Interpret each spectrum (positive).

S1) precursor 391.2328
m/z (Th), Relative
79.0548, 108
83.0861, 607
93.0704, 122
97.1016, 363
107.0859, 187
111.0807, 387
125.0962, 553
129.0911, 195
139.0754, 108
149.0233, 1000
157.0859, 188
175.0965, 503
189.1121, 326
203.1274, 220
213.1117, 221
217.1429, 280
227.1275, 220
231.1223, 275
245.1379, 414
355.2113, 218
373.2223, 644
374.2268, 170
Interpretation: Best ion formula, uncertain: C19H35O8+. tR 215 s.

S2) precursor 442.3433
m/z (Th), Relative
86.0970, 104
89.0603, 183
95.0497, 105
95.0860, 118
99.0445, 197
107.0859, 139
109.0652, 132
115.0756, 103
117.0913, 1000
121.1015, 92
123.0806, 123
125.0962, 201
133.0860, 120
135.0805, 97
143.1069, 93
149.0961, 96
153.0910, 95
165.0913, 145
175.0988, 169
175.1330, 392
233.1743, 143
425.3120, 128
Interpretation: By mass alone: 117.0913 C6H13O2+, 99.0445 C5H7O2+, 89.0603 C4H9O2+. tR 216 s.

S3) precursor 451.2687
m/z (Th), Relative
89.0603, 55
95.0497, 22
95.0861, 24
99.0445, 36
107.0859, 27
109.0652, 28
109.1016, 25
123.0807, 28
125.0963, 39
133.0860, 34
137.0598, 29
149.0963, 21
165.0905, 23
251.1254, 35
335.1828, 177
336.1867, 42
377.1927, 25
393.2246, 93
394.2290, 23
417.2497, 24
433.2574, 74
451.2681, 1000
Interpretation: Formula candidates: C23H40NaO7+ (87% of fragment height). Precursor loses H2O to 433.2574. By mass alone: 109.0652 C7H9O+, 99.0445 C5H7O2+, 89.0603 C4H9O2+. tR 216 s.

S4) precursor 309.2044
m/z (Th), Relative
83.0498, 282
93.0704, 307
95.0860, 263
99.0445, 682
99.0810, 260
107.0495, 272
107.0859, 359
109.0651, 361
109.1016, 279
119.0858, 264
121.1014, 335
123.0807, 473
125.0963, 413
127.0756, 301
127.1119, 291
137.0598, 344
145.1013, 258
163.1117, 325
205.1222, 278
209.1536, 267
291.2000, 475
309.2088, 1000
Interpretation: By mass alone: 109.0651 C7H9O+, 107.0859 C8H11+, 99.0445 C5H7O2+. tR 216 s.

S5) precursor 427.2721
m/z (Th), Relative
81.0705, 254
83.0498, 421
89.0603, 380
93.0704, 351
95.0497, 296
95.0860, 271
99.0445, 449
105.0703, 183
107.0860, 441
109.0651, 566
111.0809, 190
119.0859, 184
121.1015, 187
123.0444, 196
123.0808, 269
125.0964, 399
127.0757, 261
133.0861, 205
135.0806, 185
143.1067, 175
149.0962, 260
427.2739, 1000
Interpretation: By mass alone: 109.0651 C7H9O+, 107.0860 C8H11+, 99.0445 C5H7O2+. tR 217 s.

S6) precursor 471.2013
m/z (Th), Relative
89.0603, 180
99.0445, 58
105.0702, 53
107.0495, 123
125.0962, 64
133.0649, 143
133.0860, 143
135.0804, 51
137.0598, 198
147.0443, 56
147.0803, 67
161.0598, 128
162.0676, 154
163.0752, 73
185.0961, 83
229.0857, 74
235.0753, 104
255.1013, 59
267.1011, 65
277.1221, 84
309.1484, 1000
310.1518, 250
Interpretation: Fragments: 309.1484 C20H21O3+, 137.0598 C8H9O2+, 133.0860 C6H13O3+, 89.0603 C4H9O2+. Best ion formula, uncertain: C26H31O8+. tR 217 s.

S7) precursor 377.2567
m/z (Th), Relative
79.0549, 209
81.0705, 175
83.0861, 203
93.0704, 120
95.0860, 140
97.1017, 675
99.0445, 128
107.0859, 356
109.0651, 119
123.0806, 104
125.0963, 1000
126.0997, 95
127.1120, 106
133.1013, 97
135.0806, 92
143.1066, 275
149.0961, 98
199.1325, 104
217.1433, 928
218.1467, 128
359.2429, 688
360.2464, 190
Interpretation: Formula candidates: C20H33N4O3+ (92% of fragment height). By mass alone: 107.0859 C8H11+, 97.1017 C7H13+, 79.0549 C6H7+. tR 218 s.

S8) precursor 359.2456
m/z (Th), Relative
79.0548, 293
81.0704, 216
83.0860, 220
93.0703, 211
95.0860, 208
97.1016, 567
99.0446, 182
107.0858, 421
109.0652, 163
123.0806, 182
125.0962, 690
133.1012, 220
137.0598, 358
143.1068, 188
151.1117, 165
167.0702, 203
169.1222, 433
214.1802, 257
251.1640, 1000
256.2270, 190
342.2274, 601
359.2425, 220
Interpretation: By mass alone: 107.0858 C8H11+, 97.1016 C7H13+, 79.0548 C6H7+. tR 218 s.

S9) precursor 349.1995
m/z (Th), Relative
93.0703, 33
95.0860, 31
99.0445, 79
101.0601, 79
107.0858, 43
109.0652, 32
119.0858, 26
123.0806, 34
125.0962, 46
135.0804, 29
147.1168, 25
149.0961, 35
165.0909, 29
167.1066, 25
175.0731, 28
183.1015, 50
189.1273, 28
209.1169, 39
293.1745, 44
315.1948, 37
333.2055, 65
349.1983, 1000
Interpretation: Formula candidates: C20H29O5+ (96% of fragment height). By mass alone: 107.0858 C8H11+, 101.0601 C5H9O2+, 99.0445 C5H7O2+. tR 219 s.

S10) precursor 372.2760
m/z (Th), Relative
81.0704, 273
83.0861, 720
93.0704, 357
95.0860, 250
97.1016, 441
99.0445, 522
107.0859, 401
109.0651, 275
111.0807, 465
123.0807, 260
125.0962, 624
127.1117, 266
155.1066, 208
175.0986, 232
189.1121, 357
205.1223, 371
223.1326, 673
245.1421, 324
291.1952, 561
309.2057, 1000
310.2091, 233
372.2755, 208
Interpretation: Best ion formula, uncertain: C20H38NO5+. This scan alone may not settle the call. tR 219 s.

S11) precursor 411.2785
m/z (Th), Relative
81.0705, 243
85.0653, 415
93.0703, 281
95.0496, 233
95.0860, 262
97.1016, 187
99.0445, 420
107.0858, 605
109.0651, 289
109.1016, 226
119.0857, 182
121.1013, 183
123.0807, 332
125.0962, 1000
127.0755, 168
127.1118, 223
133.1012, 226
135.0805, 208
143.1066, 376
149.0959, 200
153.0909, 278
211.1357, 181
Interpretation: By mass alone: 107.0858 C8H11+, 99.0445 C5H7O2+, 85.0653 C5H9O+. tR 219 s.

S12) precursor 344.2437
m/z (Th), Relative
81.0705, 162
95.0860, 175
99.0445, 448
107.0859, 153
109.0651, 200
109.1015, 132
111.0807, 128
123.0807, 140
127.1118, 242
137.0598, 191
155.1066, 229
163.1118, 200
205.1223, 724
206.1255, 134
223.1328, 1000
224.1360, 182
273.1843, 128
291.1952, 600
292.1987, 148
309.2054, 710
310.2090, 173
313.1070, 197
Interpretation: Main product ions: 309.2054 C18H29O4+, 291.1952 C18H27O3+, 127.1118 C8H15O+, 99.0445 C5H7O2+. Likely formula C18H30O5 ([M+NH4]+, ion C18H34NO5+). tR 220 s.

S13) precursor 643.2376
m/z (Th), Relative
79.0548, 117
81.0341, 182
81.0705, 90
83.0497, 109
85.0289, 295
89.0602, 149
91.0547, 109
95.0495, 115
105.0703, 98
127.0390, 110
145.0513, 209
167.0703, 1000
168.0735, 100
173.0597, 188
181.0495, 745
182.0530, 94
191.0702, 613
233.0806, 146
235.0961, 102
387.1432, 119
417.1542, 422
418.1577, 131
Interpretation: Main product ions: 417.1542 C22H25O8+, 191.0702 C11H11O3+, 181.0495 C9H9O4+, 173.0597 C11H9O2+, 167.0703 C9H11O3+, 85.0289 C4H5O2+. Likely formula C33H38O13 ([M+H]+, ion C33H39O13+). Class: Furanoid lignans. tR 220 s.

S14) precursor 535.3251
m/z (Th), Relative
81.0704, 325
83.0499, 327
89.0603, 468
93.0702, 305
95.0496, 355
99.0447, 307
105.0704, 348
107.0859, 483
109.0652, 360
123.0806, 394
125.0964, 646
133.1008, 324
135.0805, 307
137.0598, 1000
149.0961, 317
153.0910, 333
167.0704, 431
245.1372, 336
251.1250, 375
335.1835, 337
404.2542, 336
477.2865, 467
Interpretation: Best ion formula, uncertain: C30H47O8+. This scan alone may not settle the call. tR 221 s.

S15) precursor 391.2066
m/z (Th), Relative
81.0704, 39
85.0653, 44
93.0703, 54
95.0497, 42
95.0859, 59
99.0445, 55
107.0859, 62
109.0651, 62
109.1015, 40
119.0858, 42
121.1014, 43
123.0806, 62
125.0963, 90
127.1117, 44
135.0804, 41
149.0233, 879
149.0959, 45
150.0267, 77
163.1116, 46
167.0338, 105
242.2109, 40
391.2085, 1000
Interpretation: By mass alone: 109.0651 C7H9O+, 107.0859 C8H11+, 95.0859 C7H11+. tR 221 s.

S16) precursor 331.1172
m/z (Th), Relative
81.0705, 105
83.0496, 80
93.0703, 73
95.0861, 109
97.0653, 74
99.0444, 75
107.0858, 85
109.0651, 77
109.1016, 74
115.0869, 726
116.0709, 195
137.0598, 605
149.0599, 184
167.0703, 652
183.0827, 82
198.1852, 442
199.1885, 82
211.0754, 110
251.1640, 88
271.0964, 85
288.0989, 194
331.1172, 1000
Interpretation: Fragment formulas: 167.0703 C9H11O3+, 137.0598 C8H9O2+. Composition C18H19O6+; not identified further. tR 221 s.

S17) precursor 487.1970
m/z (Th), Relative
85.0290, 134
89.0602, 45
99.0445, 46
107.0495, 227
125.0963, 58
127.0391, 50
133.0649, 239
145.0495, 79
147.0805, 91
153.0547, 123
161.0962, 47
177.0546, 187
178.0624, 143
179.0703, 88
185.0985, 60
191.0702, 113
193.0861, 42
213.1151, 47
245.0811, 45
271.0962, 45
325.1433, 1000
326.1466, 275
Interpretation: Best ion formula, uncertain: C26H31O9+. This scan alone may not settle the call. tR 223 s.

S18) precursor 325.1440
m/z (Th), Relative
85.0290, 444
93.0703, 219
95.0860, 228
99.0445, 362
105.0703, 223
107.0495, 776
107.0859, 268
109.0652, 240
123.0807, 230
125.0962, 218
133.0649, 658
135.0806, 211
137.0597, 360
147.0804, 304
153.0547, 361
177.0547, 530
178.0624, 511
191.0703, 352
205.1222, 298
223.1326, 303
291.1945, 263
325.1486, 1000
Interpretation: Formula candidates: C20H21O4+ (96% of fragment height). By mass alone: 107.0495 C7H7O+, 99.0445 C5H7O2+, 85.0290 C4H5O2+. tR 223 s.

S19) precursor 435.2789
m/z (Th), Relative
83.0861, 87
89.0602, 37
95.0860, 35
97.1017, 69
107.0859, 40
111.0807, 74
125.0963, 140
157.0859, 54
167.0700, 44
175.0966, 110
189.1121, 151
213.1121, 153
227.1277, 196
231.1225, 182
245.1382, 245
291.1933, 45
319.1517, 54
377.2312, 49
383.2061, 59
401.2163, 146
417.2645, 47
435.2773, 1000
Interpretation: Formula candidates: C22H43O6S+ (75% of fragment height). By mass alone: 111.0807 C7H11O+, 97.1017 C7H13+, 83.0861 C6H11+. tR 223 s.

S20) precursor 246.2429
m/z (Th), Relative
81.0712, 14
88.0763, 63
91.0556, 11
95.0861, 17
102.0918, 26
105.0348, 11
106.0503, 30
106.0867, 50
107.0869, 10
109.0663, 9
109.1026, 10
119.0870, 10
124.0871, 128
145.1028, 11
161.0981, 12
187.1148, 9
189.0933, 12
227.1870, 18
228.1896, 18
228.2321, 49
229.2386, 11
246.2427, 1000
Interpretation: Composition C14H32NO2+; not identified further. tR 224 s.

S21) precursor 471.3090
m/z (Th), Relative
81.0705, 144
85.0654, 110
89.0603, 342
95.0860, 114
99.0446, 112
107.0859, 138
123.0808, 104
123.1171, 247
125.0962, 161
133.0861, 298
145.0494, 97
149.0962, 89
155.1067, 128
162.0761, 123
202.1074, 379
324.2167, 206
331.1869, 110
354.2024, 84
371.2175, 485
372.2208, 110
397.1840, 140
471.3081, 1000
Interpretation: Best ion formula, uncertain: C24H43N2O7+. This scan alone may not settle the call. tR 224 s.

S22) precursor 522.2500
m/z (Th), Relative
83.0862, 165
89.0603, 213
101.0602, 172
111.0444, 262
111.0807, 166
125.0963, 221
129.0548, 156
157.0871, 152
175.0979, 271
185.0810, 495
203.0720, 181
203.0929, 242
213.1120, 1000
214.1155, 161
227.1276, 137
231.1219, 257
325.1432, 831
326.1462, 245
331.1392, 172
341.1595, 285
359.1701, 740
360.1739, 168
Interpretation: By mass alone: 111.0444 C6H7O2+, 101.0602 C5H9O2+, 89.0603 C4H9O2+. tR 224 s.

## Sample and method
Listed for the study as a whole: Homo sapiens, environmental samples
Acquired on: Orbitrap (Q-Exactive)
Study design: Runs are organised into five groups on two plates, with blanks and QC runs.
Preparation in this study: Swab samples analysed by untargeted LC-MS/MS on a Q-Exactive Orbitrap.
Material: swab
